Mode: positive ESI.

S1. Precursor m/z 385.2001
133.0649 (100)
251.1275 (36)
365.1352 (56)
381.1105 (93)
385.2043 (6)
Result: Tentative composition C23H29O5+. Some main peaks are unassigned, so the spectrum may be mixed. tR 1.0 min.

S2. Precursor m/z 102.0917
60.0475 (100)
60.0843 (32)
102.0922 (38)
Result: Tentative composition C5H12NO+. Some main peaks are unassigned, so the spectrum may be mixed. tR 1.1 min.

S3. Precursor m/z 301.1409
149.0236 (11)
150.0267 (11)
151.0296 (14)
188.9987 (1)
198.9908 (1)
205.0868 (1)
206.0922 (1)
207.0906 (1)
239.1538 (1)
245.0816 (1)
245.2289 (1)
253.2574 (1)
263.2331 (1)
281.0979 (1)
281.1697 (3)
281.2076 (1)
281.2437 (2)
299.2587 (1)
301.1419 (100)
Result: Composition C16H22NaO4+; not identified further. tR 1.1 min.

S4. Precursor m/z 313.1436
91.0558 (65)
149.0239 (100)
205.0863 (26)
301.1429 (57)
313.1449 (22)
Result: [M+H]+ of C19H20O4; probably Benzyl butyl phthalate, CCCCOC(=O)c1ccccc1C(=O)OCc1ccccc1 or a near isomer. Confidence 0.83. tR 1.1 min.
Chance of each structure for C19H20O4 [M+H]+: Benzyl butyl phthalate, CCCCOC(=O)c1ccccc1C(=O)OCc1ccccc1 21%; something else 79%
Fragment ions: 149.0239 = C8H5O3+; 205.0863 = C12H13O3+; 313.1449 = C19H21O4+ (precursor)

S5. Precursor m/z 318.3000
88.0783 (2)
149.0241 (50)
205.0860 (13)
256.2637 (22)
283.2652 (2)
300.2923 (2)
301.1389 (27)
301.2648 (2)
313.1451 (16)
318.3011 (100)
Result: Composition C18H40NO3+; not identified further. tR 1.1 min.

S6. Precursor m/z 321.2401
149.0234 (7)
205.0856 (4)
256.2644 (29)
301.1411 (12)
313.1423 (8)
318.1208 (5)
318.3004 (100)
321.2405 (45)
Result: Composition C18H34NaO3+; not identified further. This ion alone may not settle the call. Some main peaks are unassigned, so the spectrum may be mixed. tR 1.1 min.

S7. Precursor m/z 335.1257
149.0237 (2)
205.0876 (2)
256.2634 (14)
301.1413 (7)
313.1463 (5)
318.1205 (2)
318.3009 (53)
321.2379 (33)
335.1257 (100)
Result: Composition C19H20NaO4+; not identified further. This ion alone may not settle the call. tR 1.1 min.

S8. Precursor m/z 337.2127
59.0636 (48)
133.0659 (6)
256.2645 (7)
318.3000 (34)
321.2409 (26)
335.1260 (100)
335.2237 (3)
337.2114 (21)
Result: Tentative composition C18H34KO3+. This ion alone may not settle the call. Some main peaks are unassigned, so the spectrum may be mixed. tR 1.1 min.

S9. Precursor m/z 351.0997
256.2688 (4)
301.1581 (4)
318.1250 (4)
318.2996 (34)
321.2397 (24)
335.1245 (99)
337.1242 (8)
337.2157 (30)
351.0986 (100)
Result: Tentative composition C19H20KO4+. This ion alone may not settle the call. Some main peaks are unassigned, so the spectrum may be mixed. tR 1.1 min.

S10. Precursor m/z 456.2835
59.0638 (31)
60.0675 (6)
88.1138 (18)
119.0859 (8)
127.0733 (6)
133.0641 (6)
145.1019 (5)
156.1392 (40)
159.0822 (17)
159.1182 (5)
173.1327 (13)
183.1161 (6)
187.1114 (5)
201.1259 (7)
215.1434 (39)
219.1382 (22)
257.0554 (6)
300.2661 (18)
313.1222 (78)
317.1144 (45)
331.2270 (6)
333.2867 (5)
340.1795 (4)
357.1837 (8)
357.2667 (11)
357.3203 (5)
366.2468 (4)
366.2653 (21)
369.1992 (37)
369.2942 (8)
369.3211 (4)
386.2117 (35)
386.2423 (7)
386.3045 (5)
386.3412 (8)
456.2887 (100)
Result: By mass alone: 173.1327 C13H17+, 159.1182 C12H15+, 145.1019 C11H13+, 119.0859 C9H11+. tR 1.1 min.

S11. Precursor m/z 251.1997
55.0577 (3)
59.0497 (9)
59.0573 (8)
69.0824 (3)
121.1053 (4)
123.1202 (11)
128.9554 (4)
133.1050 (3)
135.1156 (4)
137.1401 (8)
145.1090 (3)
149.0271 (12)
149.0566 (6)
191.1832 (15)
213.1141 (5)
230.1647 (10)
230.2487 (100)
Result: Tentative composition C16H27O2+. A better scan would help confirm this. Some main peaks are unassigned, so the spectrum may be mixed. tR 1.2 min.

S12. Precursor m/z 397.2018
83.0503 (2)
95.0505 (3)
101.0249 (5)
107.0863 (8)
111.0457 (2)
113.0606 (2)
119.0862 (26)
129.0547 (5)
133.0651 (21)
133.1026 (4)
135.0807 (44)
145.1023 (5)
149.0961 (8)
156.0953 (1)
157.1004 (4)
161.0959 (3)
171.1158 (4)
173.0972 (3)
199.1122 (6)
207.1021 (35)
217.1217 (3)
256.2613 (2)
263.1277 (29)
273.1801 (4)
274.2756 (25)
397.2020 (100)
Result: Tentative composition C24H29O5+. Confidence 0.58. tR 1.2 min.
Chance of each structure for C24H30O6 [M+H-H2O]+: Dimethyldibenzylidene sorbitol, Cc1ccc(C2OC3COC(c4ccc(C)c(C)c4)OC3C(C(O)CO)O2)cc1C 10%; Cc1cc(C)cc(C2OC3COC(c4cc(C)cc(C)c4)OC3C(C(O)CO)O2)c1 3%; something else 87%
Fragment ions: 83.0503 = C5H7O+; 95.0505 = C6H7O+; 107.0863 = C8H11+; 119.0862 = C9H11+; 129.0547 = C6H9O3+; 133.0651 = C9H9O+; 133.1026 = C10H13+; 135.0807 = C9H11O+; 145.1023 = C11H13+; 149.0961 = C10H13O+; 157.1004 = C12H13+; 161.0959 = C11H13O+; 173.0972 = C12H13O+; 199.1122 = C14H15O+; 207.1021 = C12H15O3+; 217.1217 = C14H17O2+; 263.1277 = C15H19O4+; 397.2020 = C24H29O5+ (precursor)

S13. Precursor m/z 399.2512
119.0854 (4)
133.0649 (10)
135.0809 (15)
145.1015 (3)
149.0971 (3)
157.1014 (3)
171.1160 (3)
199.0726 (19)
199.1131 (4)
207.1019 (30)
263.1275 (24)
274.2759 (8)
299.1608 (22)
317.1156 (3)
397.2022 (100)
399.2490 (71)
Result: Tentative composition C18H40O7P+. A better scan would help confirm this. tR 1.2 min.

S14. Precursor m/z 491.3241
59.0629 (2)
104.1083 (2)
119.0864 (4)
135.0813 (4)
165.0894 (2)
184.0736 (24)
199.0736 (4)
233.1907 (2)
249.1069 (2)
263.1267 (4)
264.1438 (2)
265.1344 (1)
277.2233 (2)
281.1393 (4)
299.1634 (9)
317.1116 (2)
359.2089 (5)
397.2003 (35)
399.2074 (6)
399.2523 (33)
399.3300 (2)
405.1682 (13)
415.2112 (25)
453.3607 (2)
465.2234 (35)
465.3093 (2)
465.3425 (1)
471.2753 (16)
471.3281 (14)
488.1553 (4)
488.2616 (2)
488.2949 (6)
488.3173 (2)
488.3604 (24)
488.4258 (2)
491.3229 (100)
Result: By mass alone: 119.0864 C9H11+, 104.1083 C5H14NO+. tR 1.2 min.

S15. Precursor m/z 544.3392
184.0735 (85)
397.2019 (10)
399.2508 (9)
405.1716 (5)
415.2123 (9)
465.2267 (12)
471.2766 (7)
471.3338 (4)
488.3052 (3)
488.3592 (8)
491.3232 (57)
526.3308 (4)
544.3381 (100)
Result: Likely the lipid LPC 20:4 (C28H50NO7P, [M+H]+). Confidence 0.71. tR 1.2 min.
Fragment ions: 184.0735 = C5H15NO4P+; 526.3308 = C28H49NO6P+ loss of H2O; 544.3381 = C28H51NO7P+ (precursor)

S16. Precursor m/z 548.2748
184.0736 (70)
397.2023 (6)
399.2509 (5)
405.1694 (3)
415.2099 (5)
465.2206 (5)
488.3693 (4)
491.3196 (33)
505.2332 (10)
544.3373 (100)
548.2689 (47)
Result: Tentative composition C27H44NNaO7P+. This ion alone may not settle the call. Some main peaks are unassigned, so the spectrum may be mixed. tR 1.2 min.

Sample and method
Organism or sample type: Mus musculus
Method: QTOF positive mode
Time: 1 year old
Sex: male
Material: retinal tissue
Project: Metabolomics Workbench ST000681 - GNPS - Retinal tissue knockout to study efflux of cholesterol (AGCA1/G1 double KO - TY and LysM cre)
